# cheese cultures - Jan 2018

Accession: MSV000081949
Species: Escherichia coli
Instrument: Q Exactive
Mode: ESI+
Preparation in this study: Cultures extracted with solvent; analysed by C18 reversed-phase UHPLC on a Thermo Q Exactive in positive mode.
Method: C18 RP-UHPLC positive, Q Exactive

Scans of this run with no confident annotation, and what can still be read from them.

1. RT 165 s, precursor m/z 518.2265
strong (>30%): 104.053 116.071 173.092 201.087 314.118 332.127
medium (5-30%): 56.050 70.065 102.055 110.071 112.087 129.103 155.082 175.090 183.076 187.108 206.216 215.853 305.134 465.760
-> Fragments with one fitting formula: 173.092 C7H13N2O3+, 155.082 C7H11N2O2+, 129.103 C6H13N2O+, 116.071 C5H10NO2+, 112.087 C5H10N3+, 110.071 C5H8N3+, 102.055 C4H8NO2+, 70.065 C4H8N+, 56.050 C3H6N+. Formula: undetermined. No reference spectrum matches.

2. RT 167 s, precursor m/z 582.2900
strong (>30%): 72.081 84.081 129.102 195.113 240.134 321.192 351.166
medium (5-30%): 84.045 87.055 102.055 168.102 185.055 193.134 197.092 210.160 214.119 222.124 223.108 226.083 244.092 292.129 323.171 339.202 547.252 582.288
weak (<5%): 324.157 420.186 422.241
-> Ion formula probably C25H40N7O9+. Another ion of the same compound would help confirm this. (p = 0.65).
Fragment ions: 72.081 C4H10N+; 84.045 C4H6NO+; 84.081 C5H10N+; 87.055 C3H7N2O+; 102.055 C4H8NO2+; 129.102 C6H13N2O+; 168.102 C9H14NO2+; 185.055 C7H9N2O4+; 193.134 C11H17N2O+; 195.113 C10H15N2O2+; 197.092 C9H13N2O3+; 210.160 C11H20N3O+; 214.119 C9H16N3O3+; 222.124 C11H16N3O2+; 223.108 C11H15N2O3+; 226.083 C9H12N3O4+; 240.134 C11H18N3O3+; 244.092 C9H14N3O5+; 292.129 C14H18N3O4+; 422.241 C20H32N5O5+; 547.252 C25H35N6O8+ loss of H2O + NH3; 582.288 precursor

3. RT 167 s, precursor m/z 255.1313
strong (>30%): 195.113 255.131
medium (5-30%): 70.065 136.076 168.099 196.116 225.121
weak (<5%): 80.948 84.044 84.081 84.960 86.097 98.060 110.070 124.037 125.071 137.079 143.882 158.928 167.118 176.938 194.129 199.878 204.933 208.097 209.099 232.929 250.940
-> Ion formula probably C10H20N2NaO4+. Another ion of the same compound would help confirm this. (p = 0.71).
Fragment ions: 70.065 C4H8N+; 84.081 C5H10N+; 136.076 C8H10NO+; 167.118 C9H15N2O+ loss of CH5NaO3; 168.099 C7H15NNaO2+ loss of C3H5NO2; 195.113 C10H15N2O2+ loss of H5NaO2; 225.121 C9H18N2NaO3+ loss of CH2O; 255.131 precursor

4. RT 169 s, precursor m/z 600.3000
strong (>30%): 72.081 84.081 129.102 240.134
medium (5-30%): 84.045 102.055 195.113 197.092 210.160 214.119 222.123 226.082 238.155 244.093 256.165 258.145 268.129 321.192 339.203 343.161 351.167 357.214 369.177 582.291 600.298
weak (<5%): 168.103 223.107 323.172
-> Likely formula C25H41N7O10 ([M+H]+, ion C25H42N7O10+). (p = 0.86).
Fragment ions: 72.081 C4H10N+; 84.045 C4H6NO+; 84.081 C5H10N+; 102.055 C4H8NO2+; 129.102 C6H13N2O+; 195.113 C10H15N2O2+; 197.092 C9H13N2O3+; 210.160 C11H20N3O+; 214.119 C9H16N3O3+; 222.123 C11H16N3O2+; 226.082 C9H12N3O4+; 238.155 C12H20N3O2+; 240.134 C11H18N3O3+; 244.093 C9H14N3O5+; 256.165 C12H22N3O3+; 268.129 C12H18N3O4+; 339.203 C16H27N4O4+; 582.291 C25H40N7O9+ loss of H2O; 600.298 precursor
Chance of each structure for C25H41N7O10 [M+H]+: CC(C)C(NC(=O)C(CCCCN)NC(=O)C1CCC(=O)N1)C(=O)NC(CC(N)=O)C(=O)NC(CCC(=O)O)C(=O)O (in silico): 0.18; none of these: 0.82

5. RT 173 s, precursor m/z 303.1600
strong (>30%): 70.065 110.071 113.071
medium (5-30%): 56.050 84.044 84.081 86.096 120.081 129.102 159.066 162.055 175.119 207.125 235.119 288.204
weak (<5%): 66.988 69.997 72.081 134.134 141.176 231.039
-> Fragments with one fitting formula: 120.081 C8H10N+, 113.071 C5H9N2O+, 110.071 C5H8N3+, 86.096 C5H12N+, 84.081 C5H10N+, 84.044 C4H6NO+, 70.065 C4H8N+, 56.050 C3H6N+. Formula: undetermined. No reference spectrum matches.

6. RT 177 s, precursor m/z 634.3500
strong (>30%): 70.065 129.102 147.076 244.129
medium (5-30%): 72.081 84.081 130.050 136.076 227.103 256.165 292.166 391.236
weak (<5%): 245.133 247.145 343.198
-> Fragments with one fitting formula: 147.076 C5H11N2O3+, 136.076 C8H10NO+, 130.050 C5H8NO3+, 84.081 C5H10N+, 72.081 C4H10N+, 70.065 C4H8N+. Formula: undetermined. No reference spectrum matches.

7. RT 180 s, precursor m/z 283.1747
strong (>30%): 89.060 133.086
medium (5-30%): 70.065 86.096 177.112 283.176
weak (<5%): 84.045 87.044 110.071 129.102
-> Fragments with one fitting formula: 133.086 C6H13O3+, 89.060 C4H9O2+, 86.096 C5H12N+, 70.065 C4H8N+. Formula: undetermined. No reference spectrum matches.

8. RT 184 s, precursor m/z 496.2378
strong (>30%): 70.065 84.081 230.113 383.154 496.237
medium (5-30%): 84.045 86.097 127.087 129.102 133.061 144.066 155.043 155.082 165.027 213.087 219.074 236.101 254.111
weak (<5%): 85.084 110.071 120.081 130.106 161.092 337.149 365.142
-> Likely formula C20H35N5O8 ([M+Na]+, ion C20H35N5NaO8+). Another ion of the same compound would help confirm this. (p = 0.84).
Fragment ions: 70.065 C4H8N+; 84.045 C4H6NO+; 84.081 C5H10N+; 86.097 C5H12N+; 127.087 C6H11N2O+; 129.102 C6H13N2O+; 133.061 C4H9N2O3+; 144.066 C6H10NO3+; 155.043 C4H8N2NaO3+; 155.082 C7H11N2O2+; 165.027 C5H6N2NaO3+; 213.087 C9H13N2O4+; 219.074 C9H12N2NaO3+; 230.113 C9H16N3O4+; 236.101 C9H15N3NaO3+; 254.111 C9H17N3NaO4+; 383.154 C14H24N4NaO7+; 496.237 precursor

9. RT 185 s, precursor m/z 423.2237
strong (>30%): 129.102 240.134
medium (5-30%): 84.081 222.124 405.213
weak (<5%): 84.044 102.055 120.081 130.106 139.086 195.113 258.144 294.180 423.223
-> Tentatively Glu-Lys-Phe, NCCCCC(NC(=O)C(N)CCC(=O)O)C(=O)NC(Cc1ccccc1)C(=O)O or a related isomer (C20H30N4O6, [M+H]+). (p = 0.53).
Fragment ions: 84.044 C4H6NO+; 84.081 C5H10N+; 120.081 C8H10N+; 129.102 C6H13N2O+; 222.124 C11H16N3O2+; 240.134 C11H18N3O3+; 405.213 C20H29N4O5+ loss of H2O; 423.223 precursor
Chance of each structure for C20H30N4O6 [M+H]+: Glu-Lys-Phe, NCCCCC(NC(=O)C(N)CCC(=O)O)C(=O)NC(Cc1ccccc1)C(=O)O: 0.53; none of these: 0.47

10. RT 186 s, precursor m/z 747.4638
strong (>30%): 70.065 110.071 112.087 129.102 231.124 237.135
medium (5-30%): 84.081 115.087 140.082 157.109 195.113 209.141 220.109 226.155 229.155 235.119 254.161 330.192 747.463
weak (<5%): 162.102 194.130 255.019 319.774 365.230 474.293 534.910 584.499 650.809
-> Fragments with one fitting formula: 140.082 C6H10N3O+, 129.102 C6H13N2O+, 115.087 C5H11N2O+, 112.087 C5H10N3+, 110.071 C5H8N3+, 84.081 C5H10N+, 70.065 C4H8N+. Formula: undetermined. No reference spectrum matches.

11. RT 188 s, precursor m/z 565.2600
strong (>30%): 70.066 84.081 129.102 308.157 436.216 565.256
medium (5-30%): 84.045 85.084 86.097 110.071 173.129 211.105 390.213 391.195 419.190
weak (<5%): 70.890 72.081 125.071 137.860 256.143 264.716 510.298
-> Precursor loses C5H7NO3 to 436.216. Fragments with one fitting formula: 173.129 C8H17N2O2+, 125.071 C6H9N2O+, 110.071 C5H8N3+, 86.097 C5H12N+, 84.081 C5H10N+, 84.045 C4H6NO+, 72.081 C4H10N+, 70.066 C4H8N+. Formula: undetermined. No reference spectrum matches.

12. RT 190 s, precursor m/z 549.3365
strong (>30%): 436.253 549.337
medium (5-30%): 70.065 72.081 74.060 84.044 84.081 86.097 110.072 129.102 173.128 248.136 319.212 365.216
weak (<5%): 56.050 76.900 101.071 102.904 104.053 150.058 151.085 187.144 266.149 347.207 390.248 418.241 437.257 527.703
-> Ion formula probably C25H46N6NaO6+. (p = 0.55).
Fragment ions: 70.065 C4H8N+; 72.081 C4H10N+; 74.060 C3H8NO+; 84.044 C4H6NO+; 84.081 C5H10N+; 86.097 C5H12N+; 110.072 C5H8N3+; 129.102 C6H13N2O+; 173.128 C8H17N2O2+; 187.144 C9H19N2O2+; 390.248 C18H33N5NaO3+; 436.253 C19H35N5NaO5+; 549.337 precursor

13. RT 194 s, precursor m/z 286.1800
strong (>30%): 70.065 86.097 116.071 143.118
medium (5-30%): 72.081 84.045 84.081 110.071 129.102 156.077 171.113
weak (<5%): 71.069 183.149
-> Ion formula probably C18H24NO2+. This spectrum alone may not be enough to confirm it. (p = 0.69).
Fragment ions: 70.065 C4H8N+; 72.081 C4H10N+; 84.045 C4H6NO+; 84.081 C5H10N+; 86.097 C5H12N+; 116.071 C5H10NO2+

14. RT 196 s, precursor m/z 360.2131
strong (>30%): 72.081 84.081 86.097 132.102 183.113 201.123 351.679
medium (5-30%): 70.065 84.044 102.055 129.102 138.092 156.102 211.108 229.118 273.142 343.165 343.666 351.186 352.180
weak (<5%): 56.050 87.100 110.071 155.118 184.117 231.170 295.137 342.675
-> Tentatively Glu-Val-Leu, CC(C)CC(NC(=O)C(NC(=O)C(N)CCC(=O)O)C(C)C)C(=O)O or a related isomer (C16H29N3O6, [M+H]+). (p = 0.52).
Fragment ions: 70.065 C4H8N+; 72.081 C4H10N+; 84.044 C4H6NO+; 84.081 C5H10N+; 86.097 C5H12N+; 102.055 C4H8NO2+; 129.102 C6H13N2O+; 132.102 C6H14NO2+; 138.092 C8H12NO+; 155.118 C8H15N2O+; 156.102 C8H14NO2+; 183.113 C9H15N2O2+; 201.123 C9H17N2O3+; 211.108 C10H15N2O3+; 229.118 C10H17N2O4+
Chance of each structure for C16H29N3O6 [M+H]+: Glu-Val-Leu, CC(C)CC(NC(=O)C(NC(=O)C(N)CCC(=O)O)C(C)C)C(=O)O: 0.33; Glu-Val-Ile, CCC(C)C(NC(=O)C(NC(=O)C(N)CCC(=O)O)C(C)C)C(=O)O: 0.05; none of these: 0.62

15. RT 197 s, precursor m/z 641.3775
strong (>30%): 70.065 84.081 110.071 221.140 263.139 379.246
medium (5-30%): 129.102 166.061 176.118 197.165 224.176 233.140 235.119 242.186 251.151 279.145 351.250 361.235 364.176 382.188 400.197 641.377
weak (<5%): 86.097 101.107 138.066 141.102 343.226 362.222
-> Tentatively CCC(C)C(NC(=O)C(N)CCCCN)C(=O)NC(Cc1cnc[nH]1)C(=O)N1CCCC1C(=O)NC(Cc1ccccc1)C(=O)O or a related isomer (C32H48N8O6, [M+H]+). (p = 0.52).
Fragment ions: 70.065 C4H8N+; 84.081 C5H10N+; 86.097 C5H12N+; 101.107 C5H13N2+; 110.071 C5H8N3+; 129.102 C6H13N2O+; 166.061 C7H8N3O2+; 176.118 C10H14N3+; 197.165 C11H21N2O+; 224.176 C12H22N3O+; 233.140 C12H17N4O+; 235.119 C11H15N4O2+; 242.186 C12H24N3O2+; 251.151 C12H19N4O2+; 263.139 C14H19N2O3+; 279.145 C13H19N4O3+; 361.235 C18H29N6O2+; 362.222 C23H28N3O+; 379.246 C18H31N6O3+; 382.188 C20H24N5O3+; 641.377 precursor
Chance of each structure for C32H48N8O6 [M+H]+: CCC(C)C(NC(=O)C(N)CCCCN)C(=O)NC(Cc1cnc[nH]1)C(=O)N1CCCC1C(=O)NC(Cc1ccccc1)C(=O)O: 0.24; CC(C)CC(NC(=O)C(N)CCCCN)C(=O)NC(Cc1cnc[nH]1)C(=O)N1CCCC1C(=O)NC(Cc1ccccc1)C(=O)O (in silico): 0.04; none of these: 0.72
